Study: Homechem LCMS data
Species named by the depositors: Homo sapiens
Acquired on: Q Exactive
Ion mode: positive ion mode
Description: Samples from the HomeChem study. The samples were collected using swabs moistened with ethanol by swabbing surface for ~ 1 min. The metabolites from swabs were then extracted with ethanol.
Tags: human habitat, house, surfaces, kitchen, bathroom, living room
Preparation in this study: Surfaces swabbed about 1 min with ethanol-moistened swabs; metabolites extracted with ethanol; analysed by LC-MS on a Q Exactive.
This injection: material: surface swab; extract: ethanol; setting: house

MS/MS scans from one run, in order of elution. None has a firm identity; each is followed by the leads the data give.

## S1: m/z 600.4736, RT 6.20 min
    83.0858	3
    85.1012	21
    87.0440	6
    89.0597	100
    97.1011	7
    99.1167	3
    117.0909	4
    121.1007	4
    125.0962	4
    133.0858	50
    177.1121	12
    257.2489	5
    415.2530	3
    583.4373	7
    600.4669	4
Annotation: Fragments with one fitting formula: 133.0858 C6H13O3+, 97.1011 C7H13+, 89.0597 C4H9O2+, 87.0440 C4H7O2+, 85.1012 C6H13+. No formula scored well. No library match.

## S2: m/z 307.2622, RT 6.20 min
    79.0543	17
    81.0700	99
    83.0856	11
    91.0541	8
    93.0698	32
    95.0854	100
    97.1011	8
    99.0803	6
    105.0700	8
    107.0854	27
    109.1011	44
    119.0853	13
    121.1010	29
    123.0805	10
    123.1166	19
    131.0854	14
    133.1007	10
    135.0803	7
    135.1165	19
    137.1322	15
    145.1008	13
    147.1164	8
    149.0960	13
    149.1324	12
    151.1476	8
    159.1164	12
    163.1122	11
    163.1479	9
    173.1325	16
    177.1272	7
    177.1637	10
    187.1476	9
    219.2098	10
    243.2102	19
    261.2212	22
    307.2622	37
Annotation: C20H35O2+; most likely C20H34O2 as [M+H]+. No structure assigned. Likely class: Fatty Acyls. Estimated probability 0.96.
Peak assignments: 307.2622: precursor; 261.2212: C18H29O+; 243.2102: C18H27+; 219.2098: C16H27+; 177.1637: C13H21+; 177.1272: C12H17O+; 163.1479: C12H19+; 163.1122: C11H15O+; 159.1164: C12H15+; 151.1476: C11H19+; 149.1324: C11H17+; 149.0960: C10H13O+; 147.1164: C11H15+; 145.1008: C11H13+; 137.1322: C10H17+; 135.1165: C10H15+; 133.1007: C10H13+; 131.0854: C10H11+; 123.1166: C9H15+; 119.0853: C9H11+; 109.1011: C8H13+; 107.0854: C8H11+; 105.0700: C8H9+; 99.0803: C6H11O+; 97.1011: C7H13+; 95.0854: C7H11+; 93.0698: C7H9+; 91.0541: C7H7+; 83.0856: C6H11+; 81.0700: C6H9+; 79.0543: C6H7+

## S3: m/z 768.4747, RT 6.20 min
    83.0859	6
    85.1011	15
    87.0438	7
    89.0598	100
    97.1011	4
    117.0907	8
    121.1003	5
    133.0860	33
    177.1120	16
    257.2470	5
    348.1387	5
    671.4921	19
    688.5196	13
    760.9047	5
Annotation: C34H74NO15S+; most likely C34H70O15S as [M+NH4]+. No structure assigned. Estimated probability 0.77.
Peak assignments: 671.4921: C34H71O12+; 257.2470: C16H33O2+; 177.1120: C8H17O4+; 133.0860: C6H13O3+; 117.0907: C6H13O2+; 97.1011: C7H13+; 89.0598: C4H9O2+; 87.0438: C4H7O2+; 85.1011: C6H13+; 83.0859: C6H11+
Ranked candidates for C34H70O15S [M+NH4]+: 47% CCCCCCCCCCCCOCCOCCOCCOCCOCCOCCOCCOCCOCCOCCOCCOS(=O)(=O)O; 53% something else

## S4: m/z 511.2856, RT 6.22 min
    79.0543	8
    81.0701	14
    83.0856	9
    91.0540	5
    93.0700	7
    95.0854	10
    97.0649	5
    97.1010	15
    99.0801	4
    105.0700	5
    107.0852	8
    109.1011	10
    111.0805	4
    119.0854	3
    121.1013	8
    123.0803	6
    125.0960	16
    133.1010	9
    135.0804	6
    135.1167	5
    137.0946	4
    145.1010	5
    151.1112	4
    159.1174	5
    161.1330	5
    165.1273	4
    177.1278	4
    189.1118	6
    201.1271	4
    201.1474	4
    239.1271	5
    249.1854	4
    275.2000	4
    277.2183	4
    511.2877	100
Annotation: Best ion formula, uncertain: C25H44NaO9+. Another ion of the same compound would help confirm this. Estimated probability 0.66.
Peak assignments: 511.2877: precursor; 275.2000: C18H27O2+; 249.1854: C16H25O2+; 239.1271: C13H19O4+; 201.1474: C11H21O3+; 201.1271: C14H17O+; 189.1118: C9H17O4+; 177.1278: C12H17O+; 165.1273: C11H17O+; 161.1330: C12H17+; 159.1174: C12H15+; 151.1112: C10H15O+; 145.1010: C11H13+; 135.1167: C10H15+; 133.1010: C10H13+; 119.0854: C9H11+; 111.0805: C7H11O+; 109.1011: C8H13+; 107.0852: C8H11+; 105.0700: C8H9+; 99.0801: C6H11O+; 97.1010: C7H13+; 97.0649: C6H9O+; 95.0854: C7H11+; 93.0700: C7H9+; 91.0540: C7H7+; 83.0856: C6H11+; 81.0701: C6H9+; 79.0543: C6H7+

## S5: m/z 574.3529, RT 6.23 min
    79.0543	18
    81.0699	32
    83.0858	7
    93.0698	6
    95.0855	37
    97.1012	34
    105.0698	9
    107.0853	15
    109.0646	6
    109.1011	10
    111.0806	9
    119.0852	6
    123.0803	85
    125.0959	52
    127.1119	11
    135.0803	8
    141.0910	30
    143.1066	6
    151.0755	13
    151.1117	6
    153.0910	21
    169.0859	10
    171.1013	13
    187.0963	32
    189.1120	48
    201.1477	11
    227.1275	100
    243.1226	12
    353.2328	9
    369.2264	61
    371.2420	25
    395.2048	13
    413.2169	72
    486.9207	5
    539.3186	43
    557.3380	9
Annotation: Fragments with one fitting formula: 171.1013 C9H15O3+, 169.0859 C9H13O3+, 153.0910 C9H13O2+, 151.1117 C10H15O+, 151.0755 C9H11O2+, 143.1066 C8H15O2+, 141.0910 C8H13O2+, 127.1119 C8H15O+, 119.0852 C9H11+, 111.0806 C7H11O+, 109.1011 C8H13+, 109.0646 C7H9O+, 107.0853 C8H11+, 105.0698 C8H9+, 97.1012 C7H13+, 95.0855 C7H11+, 93.0698 C7H9+, 83.0858 C6H11+, 81.0699 C6H9+, 79.0543 C6H7+. No formula scored well. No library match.

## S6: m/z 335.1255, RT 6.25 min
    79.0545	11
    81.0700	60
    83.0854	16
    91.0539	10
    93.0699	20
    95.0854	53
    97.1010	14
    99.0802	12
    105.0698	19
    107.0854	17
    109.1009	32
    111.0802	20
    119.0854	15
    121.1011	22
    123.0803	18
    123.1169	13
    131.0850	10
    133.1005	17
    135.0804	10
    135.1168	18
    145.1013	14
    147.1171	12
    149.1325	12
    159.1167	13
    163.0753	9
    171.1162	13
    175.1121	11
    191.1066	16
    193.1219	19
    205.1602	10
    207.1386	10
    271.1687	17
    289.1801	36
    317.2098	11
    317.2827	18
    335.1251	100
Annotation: Best ion formula, uncertain: C19H20NaO4+. Estimated probability 0.67.
Peak assignments: 335.1251: precursor; 193.1219: C12H17O2+; 191.1066: C12H15O2+; 175.1121: C12H15O+; 171.1162: C13H15+; 163.0753: C10H11O2+; 159.1167: C12H15+; 149.1325: C11H17+; 147.1171: C11H15+; 145.1013: C11H13+; 135.1168: C10H15+; 133.1005: C10H13+; 131.0850: C10H11+; 123.1169: C9H15+; 119.0854: C9H11+; 111.0802: C7H11O+; 109.1009: C8H13+; 107.0854: C8H11+; 105.0698: C8H9+; 99.0802: C6H11O+; 97.1010: C7H13+; 95.0854: C7H11+; 93.0699: C7H9+; 91.0539: C7H7+; 83.0854: C6H11+; 81.0700: C6H9+; 79.0545: C6H7+

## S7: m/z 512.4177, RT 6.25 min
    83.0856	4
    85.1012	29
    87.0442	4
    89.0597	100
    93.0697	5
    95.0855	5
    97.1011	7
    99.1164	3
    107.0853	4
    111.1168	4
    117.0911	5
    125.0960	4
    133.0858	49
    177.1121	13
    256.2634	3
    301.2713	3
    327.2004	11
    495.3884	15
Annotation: Tentatively Dodecylheptaglycol, CCCCCCCCCCCCOCCOCCOCCOCCOCCOCCOCCO or a related isomer (C26H54O8, [M+NH4]+). Likely class: Organooxygen compounds. Estimated probability 0.69.
Peak assignments: 495.3884: C26H55O8+; 327.2004: C14H31O8+; 177.1121: C8H17O4+; 133.0858: C6H13O3+; 117.0911: C6H13O2+; 107.0853: C8H11+; 97.1011: C7H13+; 95.0855: C7H11+; 93.0697: C7H9+; 89.0597: C4H9O2+; 85.1012: C6H13+; 83.0856: C6H11+
Ranked candidates for C26H54O8 [M+NH4]+: 69% Dodecylheptaglycol, CCCCCCCCCCCCOCCOCCOCCOCCOCCOCCOCCO; 31% something else

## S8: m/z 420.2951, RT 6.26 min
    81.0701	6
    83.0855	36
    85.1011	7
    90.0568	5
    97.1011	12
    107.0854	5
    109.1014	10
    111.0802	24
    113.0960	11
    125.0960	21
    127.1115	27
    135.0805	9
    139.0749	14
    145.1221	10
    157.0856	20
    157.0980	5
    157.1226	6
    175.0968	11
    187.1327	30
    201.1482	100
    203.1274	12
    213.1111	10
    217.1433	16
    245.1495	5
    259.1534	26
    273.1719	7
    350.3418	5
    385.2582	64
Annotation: Best ion formula, uncertain: C21H42NO7+.
Peak assignments: 385.2582: C21H37O6+; 259.1534: C13H23O5+; 217.1433: C11H21O4+; 213.1111: C11H17O4+; 203.1274: C10H19O4+; 201.1482: C11H21O3+; 187.1327: C10H19O3+; 175.0968: C8H15O4+; 157.1226: C9H17O2+; 157.0856: C8H13O3+; 145.1221: C8H17O2+; 139.0749: C8H11O2+; 127.1115: C8H15O+; 113.0960: C7H13O+; 111.0802: C7H11O+; 109.1014: C8H13+; 107.0854: C8H11+; 97.1011: C7H13+; 85.1011: C6H13+; 83.0855: C6H11+; 81.0701: C6H9+
